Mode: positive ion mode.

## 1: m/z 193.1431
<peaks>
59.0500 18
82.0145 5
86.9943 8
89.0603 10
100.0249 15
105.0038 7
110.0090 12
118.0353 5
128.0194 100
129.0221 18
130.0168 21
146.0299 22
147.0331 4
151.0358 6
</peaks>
Tentative composition C12H18NO+. What was isolated is the M+1 isotope of that ion. RT = 3.4 min

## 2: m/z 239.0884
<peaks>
59.0500 100 = C3H7O+ (loss of C7H9NaO4)
81.0711 6 = C6H9+ (loss of C4H7NaO5)
87.0452 7 = C4H7O2+ (loss of C6H9NaO3)
89.0612 24 = C4H9O2+ (loss of C6H7NaO3)
103.0758 82 = C5H11O2+ (loss of C5H5NaO3)
109.0460 9
121.1027 9 = C9H13+ (loss of CH3NaO5)
123.0826 6
136.0578 29
147.1028 9 = C7H15O3+ (loss of C3HNaO2)
178.1026 45
194.0993 9
204.1624 6
223.1563 21
224.9592 6
239.0891 79 = precursor
</peaks>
Tentatively Lactone G (AA-DEG), O=C1CCCCC(=O)OCCOCCO1 (C10H16O5, [M+Na]+). This ion alone may not settle the call. (p = 0.59). RT = 3.4 min

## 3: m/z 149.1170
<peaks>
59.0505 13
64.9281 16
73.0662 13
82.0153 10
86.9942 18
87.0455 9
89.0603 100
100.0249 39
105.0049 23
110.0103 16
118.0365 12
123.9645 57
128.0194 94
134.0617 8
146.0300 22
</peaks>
C7H17O3+; most likely C7H16O3 as [M+H]+. No structure assigned. Some main peaks are unassigned, so the spectrum may be mixed. RT = 3.4 min

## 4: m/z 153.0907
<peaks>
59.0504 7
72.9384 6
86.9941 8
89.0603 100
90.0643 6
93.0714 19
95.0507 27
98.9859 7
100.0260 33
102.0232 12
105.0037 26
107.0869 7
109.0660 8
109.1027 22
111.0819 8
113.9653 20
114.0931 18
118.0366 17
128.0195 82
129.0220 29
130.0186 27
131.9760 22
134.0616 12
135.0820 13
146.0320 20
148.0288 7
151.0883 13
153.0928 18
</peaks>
C9H13O2+; most likely C9H12O2 as [M+H]+. No structure assigned. Some main peaks are unassigned, so the spectrum may be mixed. RT = 3.5 min

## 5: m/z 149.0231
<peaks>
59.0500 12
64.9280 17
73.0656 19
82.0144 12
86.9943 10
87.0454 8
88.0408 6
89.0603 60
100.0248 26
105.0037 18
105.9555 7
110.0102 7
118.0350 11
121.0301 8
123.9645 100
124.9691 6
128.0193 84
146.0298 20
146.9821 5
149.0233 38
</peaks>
Tentative composition C8H5O3+. Possibly formed in the source. Some main peaks are unassigned, so the spectrum may be mixed. RT = 3.5 min

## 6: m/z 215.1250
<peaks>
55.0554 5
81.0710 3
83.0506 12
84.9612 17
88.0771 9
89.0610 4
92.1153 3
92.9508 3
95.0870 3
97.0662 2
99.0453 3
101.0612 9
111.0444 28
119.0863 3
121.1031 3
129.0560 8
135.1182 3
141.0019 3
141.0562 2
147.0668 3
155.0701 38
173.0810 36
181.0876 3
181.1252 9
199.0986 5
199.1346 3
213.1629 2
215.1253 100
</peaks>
Small ions: 121.1031 C9H13+, 89.0610 C4H9O2+. RT = 3.4 min

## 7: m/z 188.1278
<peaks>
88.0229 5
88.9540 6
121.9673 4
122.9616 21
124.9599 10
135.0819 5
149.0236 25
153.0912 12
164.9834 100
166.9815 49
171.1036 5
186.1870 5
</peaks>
C9H18NO3+; most likely C9H14O3 as [M+NH4]+. No structure assigned. Some main peaks are unassigned, so the spectrum may be mixed. RT = 3.5 min

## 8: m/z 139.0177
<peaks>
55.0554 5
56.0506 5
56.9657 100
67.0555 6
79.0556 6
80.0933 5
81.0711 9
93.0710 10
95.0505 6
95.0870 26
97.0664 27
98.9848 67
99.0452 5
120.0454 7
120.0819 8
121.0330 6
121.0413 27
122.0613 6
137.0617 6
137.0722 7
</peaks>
Reads as calcium adduct ion (CaC4H7N2O+). A better scan would help confirm this. (p = 0.90). RT = 3.5 min

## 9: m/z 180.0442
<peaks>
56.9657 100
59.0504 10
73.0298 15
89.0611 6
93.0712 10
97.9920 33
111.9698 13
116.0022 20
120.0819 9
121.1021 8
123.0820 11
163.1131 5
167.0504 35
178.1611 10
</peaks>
Reads as calcium adduct ion (CaC6H10N3O+). (p = 0.62). RT = 3.6 min

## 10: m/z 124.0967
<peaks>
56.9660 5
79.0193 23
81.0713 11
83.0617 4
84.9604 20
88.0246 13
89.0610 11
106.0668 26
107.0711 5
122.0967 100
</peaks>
Neutral losses: H2O + NH3 to 89.0610. RT = 3.3 min

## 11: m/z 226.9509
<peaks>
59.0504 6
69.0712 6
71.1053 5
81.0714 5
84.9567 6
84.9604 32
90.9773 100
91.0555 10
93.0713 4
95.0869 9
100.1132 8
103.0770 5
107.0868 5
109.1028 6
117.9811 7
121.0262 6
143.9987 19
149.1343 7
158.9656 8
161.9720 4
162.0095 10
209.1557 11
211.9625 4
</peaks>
Likely inorganic or metal-containing ion. (p = 0.80). RT = 3.4 min

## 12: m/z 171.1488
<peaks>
55.0554 3 = C4H7+ (loss of C5H12N2O)
72.0458 36 = C3H6NO+ (loss of C6H13N)
83.0863 15 = C6H11+ (loss of C3H8N2O)
88.9531 7
89.0715 59 = C3H9N2O+ (loss of C6H10)
109.1028 6 = C8H13+ (loss of CH6N2O)
111.0817 2 = C7H11O+ (loss of C2H8N2)
125.0970 2 = C8H13O+ (loss of CH6N2)
128.0212 5
148.9783 3
153.0933 4
171.1492 100 = precursor
</peaks>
C9H19N2O+; most likely C9H18N2O as [M+H]+. No structure assigned. (p = 0.90). RT = 3.3 min.
Ranked candidates for C9H18N2O [M+H]+: 3-Cyclohexyl-1,1-dimethylurea, CN(C)C(=O)NC1CCCCC1 (48%); none of these (52%)

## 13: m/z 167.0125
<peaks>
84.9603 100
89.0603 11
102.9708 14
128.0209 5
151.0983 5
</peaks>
Likely inorganic or metal-containing ion. (p = 0.80). RT = 3.5 min

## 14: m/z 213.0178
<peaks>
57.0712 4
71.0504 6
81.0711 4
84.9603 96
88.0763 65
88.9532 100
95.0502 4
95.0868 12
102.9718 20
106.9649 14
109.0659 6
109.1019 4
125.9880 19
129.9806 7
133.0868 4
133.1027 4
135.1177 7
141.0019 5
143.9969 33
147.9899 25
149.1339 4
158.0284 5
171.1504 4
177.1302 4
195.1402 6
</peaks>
Small ions: 71.0504 C4H7O+. RT = 3.4 min

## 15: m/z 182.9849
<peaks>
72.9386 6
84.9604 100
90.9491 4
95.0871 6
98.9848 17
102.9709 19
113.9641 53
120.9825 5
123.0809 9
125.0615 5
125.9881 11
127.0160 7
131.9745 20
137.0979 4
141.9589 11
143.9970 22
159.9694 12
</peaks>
Likely inorganic or metal-containing ion. A better scan would help confirm this. (p = 0.78). RT = 3.4 min

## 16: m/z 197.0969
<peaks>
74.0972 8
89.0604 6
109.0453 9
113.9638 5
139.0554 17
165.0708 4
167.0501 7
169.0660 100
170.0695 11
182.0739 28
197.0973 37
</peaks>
Neutral losses: C2H4 to 169.0660. Ranked ion formulas (unconfirmed): C14H13O+ (57% of fragment height). If C14H13O+: fragment formulas: 169.0660 C12H9O+, 167.0501 C12H7O+, 165.0708 C13H9+, 139.0554 C11H7+. RT = 3.6 min

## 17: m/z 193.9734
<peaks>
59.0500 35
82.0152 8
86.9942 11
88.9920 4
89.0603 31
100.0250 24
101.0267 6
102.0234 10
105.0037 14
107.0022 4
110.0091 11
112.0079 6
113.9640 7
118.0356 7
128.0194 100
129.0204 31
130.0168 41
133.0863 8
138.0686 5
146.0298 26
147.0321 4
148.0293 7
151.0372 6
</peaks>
Unknown. RT = 3.3 min

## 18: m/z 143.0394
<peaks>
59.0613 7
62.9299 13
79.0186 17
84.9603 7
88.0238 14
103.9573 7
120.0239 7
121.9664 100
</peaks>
No annotation. RT = 3.4 min

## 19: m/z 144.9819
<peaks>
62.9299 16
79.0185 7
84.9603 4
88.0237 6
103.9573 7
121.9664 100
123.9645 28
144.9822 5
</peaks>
Likely inorganic or metal-containing ion. (p = 0.80). RT = 3.3 min

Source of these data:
Organism listed for the study: Law enforcement seizures, Powder
Extract: methanol
Material: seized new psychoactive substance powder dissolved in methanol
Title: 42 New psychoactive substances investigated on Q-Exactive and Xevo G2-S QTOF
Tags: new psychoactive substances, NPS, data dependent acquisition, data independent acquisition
